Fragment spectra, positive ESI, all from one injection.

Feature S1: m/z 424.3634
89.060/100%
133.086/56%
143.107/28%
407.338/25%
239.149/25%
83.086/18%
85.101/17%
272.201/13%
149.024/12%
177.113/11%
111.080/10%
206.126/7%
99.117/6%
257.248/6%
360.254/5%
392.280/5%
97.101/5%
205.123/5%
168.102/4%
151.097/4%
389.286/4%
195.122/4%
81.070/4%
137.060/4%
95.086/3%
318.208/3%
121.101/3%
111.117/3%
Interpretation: Losses from the precursor: NH3 to 407.338. Likely Laureth-5, CCCCCCCCCCCCOCCOCCOCCOCCOCCO or a close isomer (C22H46O6, [M+NH4]+). Likely class: Organooxygen compounds. It comes off at 10.9 min.
Chance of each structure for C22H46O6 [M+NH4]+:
Laureth-5, CCCCCCCCCCCCOCCOCCOCCOCCOCCO 28%
other 72%

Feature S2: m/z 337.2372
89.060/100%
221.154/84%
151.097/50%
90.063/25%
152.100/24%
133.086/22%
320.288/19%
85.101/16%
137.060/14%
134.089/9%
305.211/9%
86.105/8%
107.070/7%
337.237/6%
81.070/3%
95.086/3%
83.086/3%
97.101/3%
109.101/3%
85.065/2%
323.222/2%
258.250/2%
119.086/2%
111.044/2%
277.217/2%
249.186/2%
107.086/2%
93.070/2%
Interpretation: Likely formula C20H32O4 ([M+H]+, ion C20H33O4+). It comes off at 10.9 min.

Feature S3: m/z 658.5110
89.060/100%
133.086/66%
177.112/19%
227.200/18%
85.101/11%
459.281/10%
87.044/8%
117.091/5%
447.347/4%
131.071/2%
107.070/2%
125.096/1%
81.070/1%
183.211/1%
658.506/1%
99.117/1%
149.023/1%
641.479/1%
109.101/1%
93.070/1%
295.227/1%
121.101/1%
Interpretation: Likely formula C33H68O11 ([M+NH4]+, ion C33H72NO11+). Likely class: Organooxygen compounds. It comes off at 11.0 min.
Chance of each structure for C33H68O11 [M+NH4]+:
C13-Alcohol-10-ethoxylate, CCCCCCCCCCCCCOCCOCCOCCOCCOCCOCCOCCOCCOCCOCCO 23%
CCCCCCCCCCCC(C)OCCOCCOCCOCCOCCOCCOCCOCCOCCOCCO 20%
CC(C)CCCCCCCCCCOCCOCCOCCOCCOCCOCCOCCOCCOCCOCCO 5%
other 52%

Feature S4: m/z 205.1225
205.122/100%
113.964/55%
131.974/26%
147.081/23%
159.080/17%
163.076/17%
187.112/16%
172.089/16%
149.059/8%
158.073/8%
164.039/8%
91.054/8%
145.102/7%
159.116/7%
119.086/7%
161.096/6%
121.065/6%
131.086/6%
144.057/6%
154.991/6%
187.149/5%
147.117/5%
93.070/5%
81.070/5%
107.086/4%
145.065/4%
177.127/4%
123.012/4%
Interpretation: Losses from the precursor: H2O to 187.112, C3H6 to 163.076, C2H6O to 159.080, C4H8 to 149.059. Composition C13H17O2+; not identified further. It comes off at 10.9 min.

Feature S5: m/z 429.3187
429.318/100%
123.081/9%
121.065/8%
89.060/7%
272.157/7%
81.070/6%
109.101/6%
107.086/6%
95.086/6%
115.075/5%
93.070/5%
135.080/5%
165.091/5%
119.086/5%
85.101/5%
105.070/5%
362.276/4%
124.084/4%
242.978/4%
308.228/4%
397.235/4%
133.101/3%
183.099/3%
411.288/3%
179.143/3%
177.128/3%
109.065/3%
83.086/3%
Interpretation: Likely formula C22H46O6 ([M+Na]+, ion C22H46NaO6+). This ion alone may not settle the call. It comes off at 10.9 min.

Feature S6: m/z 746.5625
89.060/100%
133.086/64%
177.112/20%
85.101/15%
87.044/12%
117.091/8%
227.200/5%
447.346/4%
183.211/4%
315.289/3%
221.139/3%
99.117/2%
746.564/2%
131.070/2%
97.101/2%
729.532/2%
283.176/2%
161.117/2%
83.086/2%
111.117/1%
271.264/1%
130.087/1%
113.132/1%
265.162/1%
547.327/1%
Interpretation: Tentatively CCCCCCCCCCCCCOCCOCCOCCOCCOCCOCCOCCOCCOCCOCCOCCOCCO or a related isomer (C37H76O13, [M+NH4]+). It comes off at 11.0 min.
Chance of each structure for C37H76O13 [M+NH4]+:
CCCCCCCCCCCCCOCCOCCOCCOCCOCCOCCOCCOCCOCCOCCOCCOCCO 37%
CC(C)CCCCCCCCCCOCCOCCOCCOCCOCCOCCOCCOCCOCCOCCOCCOCCO 4%
other 59%

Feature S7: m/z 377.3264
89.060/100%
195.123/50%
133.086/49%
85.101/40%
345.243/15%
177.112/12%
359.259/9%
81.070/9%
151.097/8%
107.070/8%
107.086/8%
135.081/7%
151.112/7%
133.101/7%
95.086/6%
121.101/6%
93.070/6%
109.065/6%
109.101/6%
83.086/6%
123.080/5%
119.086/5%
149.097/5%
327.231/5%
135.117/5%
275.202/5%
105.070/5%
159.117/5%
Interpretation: Tentatively 2-[2-[2-(2-tridecoxyethoxy)ethoxy]ethoxy]ethanol, CCCCCCCCCCCCCOCCOCCOCCOCCO or a related isomer (C21H44O5, [M+H]+). Likely class: Organooxygen compounds. It comes off at 10.9 min.
Chance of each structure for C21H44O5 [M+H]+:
2-[2-[2-(2-tridecoxyethoxy)ethoxy]ethoxy]ethanol, CCCCCCCCCCCCCOCCOCCOCCOCCO 59%
other 41%

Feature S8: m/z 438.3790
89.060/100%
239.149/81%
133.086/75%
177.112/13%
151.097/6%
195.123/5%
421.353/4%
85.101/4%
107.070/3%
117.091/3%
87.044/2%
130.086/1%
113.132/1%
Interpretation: Likely formula C23H48O6 ([M+NH4]+, ion C23H52NO6+). Likely class: Organooxygen compounds. It comes off at 11.0 min.
Chance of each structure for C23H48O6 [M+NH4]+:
2-[2-[2-[2-(2-tridecoxyethoxy)ethoxy]ethoxy]ethoxy]ethanol, CCCCCCCCCCCCCOCCOCCOCCOCCOCCO 20%
CCCCCCCCCCCC(C)OCCOCCOCCOCCOCCO (in silico) 11%
other 69%

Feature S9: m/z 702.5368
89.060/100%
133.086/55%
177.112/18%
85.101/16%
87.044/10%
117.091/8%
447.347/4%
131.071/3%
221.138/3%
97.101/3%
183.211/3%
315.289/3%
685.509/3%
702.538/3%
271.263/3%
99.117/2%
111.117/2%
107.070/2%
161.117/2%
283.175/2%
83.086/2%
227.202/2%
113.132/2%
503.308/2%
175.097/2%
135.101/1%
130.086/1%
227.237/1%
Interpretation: Likely formula C35H72O12 ([M+NH4]+, ion C35H76NO12+). Likely class: Organooxygen compounds. It comes off at 11.0 min.
Chance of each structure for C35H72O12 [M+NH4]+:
CCCCCCCCCCCCCOCCOCCOCCOCCOCCOCCOCCOCCOCCOCCOCCO 47%
CC(C)CCCCCCCCCCOCCOCCOCCOCCOCCOCCOCCOCCOCCOCCOCCO 4%
other 49%

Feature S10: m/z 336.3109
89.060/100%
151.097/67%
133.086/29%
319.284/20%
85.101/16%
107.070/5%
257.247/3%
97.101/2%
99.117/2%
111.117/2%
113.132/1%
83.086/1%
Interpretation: Losses from the precursor: NH3 to 319.284. Likely Triethylene Glycol Monododecyl Ether, CCCCCCCCCCCCOCCOCCOCCO or a close isomer (C18H38O4, [M+NH4]+). Likely class: Organooxygen compounds. It comes off at 10.9 min.
Chance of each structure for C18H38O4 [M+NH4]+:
Triethylene Glycol Monododecyl Ether, CCCCCCCCCCCCOCCOCCOCCO 72%
2-[2-[2-(10-methylundecoxy)ethoxy]ethoxy]ethanol, CC(C)CCCCCCCCCOCCOCCOCCO 6%
2-[2-[2-(3-methylundecoxy)ethoxy]ethoxy]ethanol, CCCCCCCCC(C)CCOCCOCCOCCO 5%
2-[2-[2-(9-methylundecoxy)ethoxy]ethoxy]ethanol, CCC(C)CCCCCCCCOCCOCCOCCO 4%
2-[2-[2-(5-methylundecoxy)ethoxy]ethoxy]ethanol, CCCCCCC(C)CCCCOCCOCCOCCO 3%
other 10%

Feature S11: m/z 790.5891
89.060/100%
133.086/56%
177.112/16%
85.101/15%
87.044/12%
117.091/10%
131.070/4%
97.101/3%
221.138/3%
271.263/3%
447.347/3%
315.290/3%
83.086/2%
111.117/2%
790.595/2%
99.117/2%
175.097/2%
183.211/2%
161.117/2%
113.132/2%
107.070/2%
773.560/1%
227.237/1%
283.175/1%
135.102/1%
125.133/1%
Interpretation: Likely formula C39H80O14 ([M+NH4]+, ion C39H84NO14+). It comes off at 11.0 min.
Chance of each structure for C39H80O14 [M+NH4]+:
CCCCCCCCCCCCCOCCOCCOCCOCCOCCOCCOCCOCCOCCOCCOCCOCCOCCO 45%
CC(C)CCCCCCCCCCOCCOCCOCCOCCOCCOCCOCCOCCOCCOCCOCCOCCOCCO 5%
other 50%

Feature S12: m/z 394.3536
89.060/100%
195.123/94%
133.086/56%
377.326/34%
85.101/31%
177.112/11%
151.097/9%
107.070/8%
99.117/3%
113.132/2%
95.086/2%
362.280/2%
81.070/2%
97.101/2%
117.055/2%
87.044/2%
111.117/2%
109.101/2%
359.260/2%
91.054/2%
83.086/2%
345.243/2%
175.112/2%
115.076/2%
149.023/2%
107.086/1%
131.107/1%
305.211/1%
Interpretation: Losses from the precursor: NH3 to 377.326. Low-mass fragments fit 151.097 C6H15O4+, 133.086 C6H13O3+, 107.070 C4H11O3+, 89.060 C4H9O2+, 85.101 C6H13+. Commonly read as 133.086 (polyethylene glycol unit), 89.060 (polyethylene glycol unit), though other structures fit. No confident formula. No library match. It comes off at 10.9 min.

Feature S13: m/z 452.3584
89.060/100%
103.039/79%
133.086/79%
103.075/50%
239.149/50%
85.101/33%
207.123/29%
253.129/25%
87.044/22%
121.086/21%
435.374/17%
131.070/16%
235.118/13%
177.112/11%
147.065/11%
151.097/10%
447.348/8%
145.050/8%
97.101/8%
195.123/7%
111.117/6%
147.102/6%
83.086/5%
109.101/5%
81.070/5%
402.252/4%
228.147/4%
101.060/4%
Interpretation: Likely formula C23H46O7 ([M+NH4]+, ion C23H50NO7+). It comes off at 11.0 min.
Chance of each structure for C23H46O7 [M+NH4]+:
CCCCCCCCCCCCCOCCOCCOCCOCCOCC(=O)O 30%
CCCCCCCCCCCCCOC(=O)COCCOCCOCCOCCO 18%
other 52%

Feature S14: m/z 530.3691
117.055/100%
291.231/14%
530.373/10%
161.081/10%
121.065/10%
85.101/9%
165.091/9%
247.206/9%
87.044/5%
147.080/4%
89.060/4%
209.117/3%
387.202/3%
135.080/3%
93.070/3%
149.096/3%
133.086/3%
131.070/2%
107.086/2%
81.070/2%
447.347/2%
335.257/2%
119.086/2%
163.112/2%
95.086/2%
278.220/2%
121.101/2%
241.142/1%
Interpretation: Tentatively CCCCCCCCCc1ccc(OCCOCCOCCOCCOCCOCC(=O)OC)cc1 or a related isomer (C28H48O8, [M+NH4]+). It comes off at 10.9 min.
Chance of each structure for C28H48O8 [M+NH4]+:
CCCCCCCCCc1ccc(OCCOCCOCCOCCOCCOCC(=O)OC)cc1 27%
CCCCCCC(C)(C)c1ccc(OCCOCCOCCOCCOCCOCC(=O)OC)cc1 (in silico) 9%
other 64%

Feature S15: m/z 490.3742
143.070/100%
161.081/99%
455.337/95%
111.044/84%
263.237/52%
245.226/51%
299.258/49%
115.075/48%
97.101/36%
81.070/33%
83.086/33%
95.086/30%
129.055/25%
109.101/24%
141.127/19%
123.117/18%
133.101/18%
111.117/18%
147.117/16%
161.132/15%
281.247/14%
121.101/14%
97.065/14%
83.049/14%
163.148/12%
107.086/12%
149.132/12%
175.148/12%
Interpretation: Losses from the precursor: H2O + NH3 to 455.337. Tentatively CCCCCCCCC(O)C(CCCCCCCC(=O)OCC)OC(=O)CCCCC(=O)O or a related isomer (C26H48O7, [M+NH4]+). It comes off at 11.0 min.

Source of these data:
Source given for the study: environmental samples
Mass spectrometer: Q Exactive
Preparation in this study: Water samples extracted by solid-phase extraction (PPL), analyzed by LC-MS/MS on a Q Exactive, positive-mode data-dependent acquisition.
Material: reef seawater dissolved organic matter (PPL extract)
Extract: solid-phase extraction (PPL)
Setting: coral reef, Moorea
Title: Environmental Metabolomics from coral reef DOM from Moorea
